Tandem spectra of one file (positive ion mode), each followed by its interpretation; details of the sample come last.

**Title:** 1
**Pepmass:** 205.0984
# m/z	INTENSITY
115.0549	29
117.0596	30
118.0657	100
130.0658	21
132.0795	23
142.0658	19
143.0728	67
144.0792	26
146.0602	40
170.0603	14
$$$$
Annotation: Likely Tryptophan, NC(Cc1c[nH]c2ccccc12)C(=O)O (C11H12N2O2, [M+H]+). Likely class: Indoles and derivatives. Eluted at 65 s.
Peak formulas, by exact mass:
  115.0549 C9H7+ loss of C2H6N2O2
  118.0657 C8H8N+ loss of C3H5NO2
  130.0658 C9H8N+ indolylmethyl (quinolinium)
  142.0658 C10H8N+ loss of CH5NO2
  146.0602 C9H8NO+ loss of C2H5NO
  170.0603 C11H8NO+ loss of H2O + NH3
Chance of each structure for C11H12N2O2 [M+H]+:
  Tryptophan, NC(Cc1c[nH]c2ccccc12)C(=O)O 0.72
  none of these 0.28

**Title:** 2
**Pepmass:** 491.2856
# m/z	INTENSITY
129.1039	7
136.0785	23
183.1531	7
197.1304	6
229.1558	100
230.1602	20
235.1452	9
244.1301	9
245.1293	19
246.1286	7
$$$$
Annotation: Ion formula probably C25H39N4O6+. A better scan would help confirm this. Eluted at 178 s.
Peak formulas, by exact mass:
  129.1039 C6H13N2O+
  197.1304 C10H17N2O2+
  229.1558 C11H21N2O3+
  235.1452 C13H19N2O2+
  244.1301 C10H18N3O4+
  245.1293 C14H17N2O2+
  246.1286 C18H16N+

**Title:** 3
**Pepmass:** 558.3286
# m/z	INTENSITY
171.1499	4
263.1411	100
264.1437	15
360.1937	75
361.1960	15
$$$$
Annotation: Likely CC(C)C(N)C(=O)NC(C(=O)N1CCCC1C(=O)N1CCCC1C(=O)NC(Cc1ccccc1)C(=O)O)C(C)C or a close isomer (C29H43N5O6, [M+H]+). Likely class: Polypeptides. Eluted at 195 s.
Peak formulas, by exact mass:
  171.1499 C9H19N2O+
  263.1411 C14H19N2O3+
Chance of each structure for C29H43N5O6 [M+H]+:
  CC(C)C(N)C(=O)NC(C(=O)N1CCCC1C(=O)N1CCCC1C(=O)NC(Cc1ccccc1)C(=O)O)C(C)C 0.78
  none of these 0.22

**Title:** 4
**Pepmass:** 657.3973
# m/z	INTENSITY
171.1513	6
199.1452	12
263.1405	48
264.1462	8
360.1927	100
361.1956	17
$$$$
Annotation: Likely CC(C)C(N)C(=O)NC(C(=O)NC(C(=O)N1CCCC1C(=O)N1CCCC1C(=O)NC(Cc1ccccc1)C(=O)O)C(C)C)C(C)C or a close isomer (C34H52N6O7, [M+H]+). Likely class: Polypeptides. Eluted at 218 s.
Peak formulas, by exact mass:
  171.1513 C9H19N2O+
  199.1452 C10H19N2O2+
  263.1405 C14H19N2O3+
Chance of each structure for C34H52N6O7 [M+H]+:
  CC(C)C(N)C(=O)NC(C(=O)NC(C(=O)N1CCCC1C(=O)N1CCCC1C(=O)NC(Cc1ccccc1)C(=O)O)C(C)C)C(C)C 0.72
  none of these 0.28

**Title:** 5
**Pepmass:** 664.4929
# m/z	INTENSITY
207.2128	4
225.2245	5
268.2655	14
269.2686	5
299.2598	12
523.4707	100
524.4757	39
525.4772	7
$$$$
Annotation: Ion formula probably C35H71NO8P+. A better scan would help confirm this. Eluted at 560 s.
Peak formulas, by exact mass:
  225.2245 C15H29O+
  268.2655 C17H34NO+
  299.2598 C18H35O3+

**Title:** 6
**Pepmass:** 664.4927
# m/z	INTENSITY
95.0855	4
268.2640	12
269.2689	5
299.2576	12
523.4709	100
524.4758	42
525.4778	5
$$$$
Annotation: Likely formula C35H70NO8P ([M+H]+, ion C35H71NO8P+). A better scan would help confirm this. Eluted at 642 s.
Peak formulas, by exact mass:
  268.2640 C17H34NO+
  299.2576 C18H35O3+
  523.4709 C33H63O4+ loss of C2H8NO4P

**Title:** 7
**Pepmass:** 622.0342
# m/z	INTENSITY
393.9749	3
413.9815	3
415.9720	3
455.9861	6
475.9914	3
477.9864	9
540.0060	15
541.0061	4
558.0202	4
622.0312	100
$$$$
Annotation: Reads as inorganic or metal-containing ion. A better scan would help confirm this. Eluted at 664 s.

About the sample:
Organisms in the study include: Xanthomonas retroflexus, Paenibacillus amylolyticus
Instrument: microTOF LC
Study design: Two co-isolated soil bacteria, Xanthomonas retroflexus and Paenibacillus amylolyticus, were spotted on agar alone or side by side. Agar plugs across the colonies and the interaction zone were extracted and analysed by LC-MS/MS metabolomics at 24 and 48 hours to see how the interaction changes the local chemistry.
Sample metadata: medium: 50% tryptic soy agar; time: 48 h; extract: pooled methanol, butanol and ethyl acetate
Project: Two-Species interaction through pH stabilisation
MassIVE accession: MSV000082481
